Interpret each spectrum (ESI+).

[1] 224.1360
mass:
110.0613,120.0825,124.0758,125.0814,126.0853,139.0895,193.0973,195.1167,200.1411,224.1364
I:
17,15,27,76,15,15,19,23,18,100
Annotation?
Formula: undetermined. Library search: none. Observed at 163 s.

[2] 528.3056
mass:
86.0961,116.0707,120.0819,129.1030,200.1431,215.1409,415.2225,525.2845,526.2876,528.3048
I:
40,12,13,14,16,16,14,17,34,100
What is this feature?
Small ions: 120.0819 C8H10N+, 116.0707 C5H10NO2+, 86.0961 C5H12N+. Possible markers: 120.0819 (phenylalanine immonium), 86.0961 (leucine or isoleucine immonium). Formula: undetermined. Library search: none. Observed at 168 s.

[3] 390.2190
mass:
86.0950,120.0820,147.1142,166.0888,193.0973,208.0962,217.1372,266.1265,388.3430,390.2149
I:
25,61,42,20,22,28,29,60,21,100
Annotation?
Small ions: 86.0950 C5H12N+. Possible markers: 86.0950 (leucine or isoleucine immonium). Formula: undetermined. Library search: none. Observed at 186 s.

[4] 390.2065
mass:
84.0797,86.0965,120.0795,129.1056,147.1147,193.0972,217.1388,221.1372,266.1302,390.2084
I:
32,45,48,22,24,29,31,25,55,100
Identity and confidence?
Small ions: 86.0965 C5H12N+, 84.0797 C5H10N+. Possible markers: 86.0965 (leucine or isoleucine immonium), 84.0797 (lysine or pipecolate immonium). Formula: undetermined. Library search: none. Observed at 187 s.

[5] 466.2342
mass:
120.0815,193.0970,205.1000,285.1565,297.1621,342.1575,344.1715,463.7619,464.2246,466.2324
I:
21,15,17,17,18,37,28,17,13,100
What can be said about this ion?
Small ions: 120.0815 C8H10N+. Possible markers: 120.0815 (phenylalanine immonium). Formula candidates: C26H32N3O5+, score 0.19. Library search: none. Observed at 224 s.

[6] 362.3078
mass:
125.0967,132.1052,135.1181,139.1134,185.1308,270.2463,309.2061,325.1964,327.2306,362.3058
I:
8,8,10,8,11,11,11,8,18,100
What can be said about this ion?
Best ion formula, uncertain: C23H40NO2+. A better scan would help confirm this. Observed at 257 s.

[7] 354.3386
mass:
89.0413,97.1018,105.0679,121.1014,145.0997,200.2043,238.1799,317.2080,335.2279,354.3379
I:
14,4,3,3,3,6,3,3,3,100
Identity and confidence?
Best ion formula, uncertain: C22H44NO2+. A better scan would help confirm this. Observed at 296 s.

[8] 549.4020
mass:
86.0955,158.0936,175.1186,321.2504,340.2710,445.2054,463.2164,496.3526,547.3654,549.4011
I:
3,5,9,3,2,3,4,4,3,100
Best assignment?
Small ions: 86.0955 C5H12N+. Possible markers: 86.0955 (leucine or isoleucine immonium). Formula: undetermined. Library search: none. Observed at 307 s.

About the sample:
Organism: Mus musculus
Acquired on: maXis
Preparation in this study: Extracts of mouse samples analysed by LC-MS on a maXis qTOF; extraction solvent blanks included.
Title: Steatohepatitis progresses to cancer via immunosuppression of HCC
Tags: HCC, NAFLD, NASH
MassIVE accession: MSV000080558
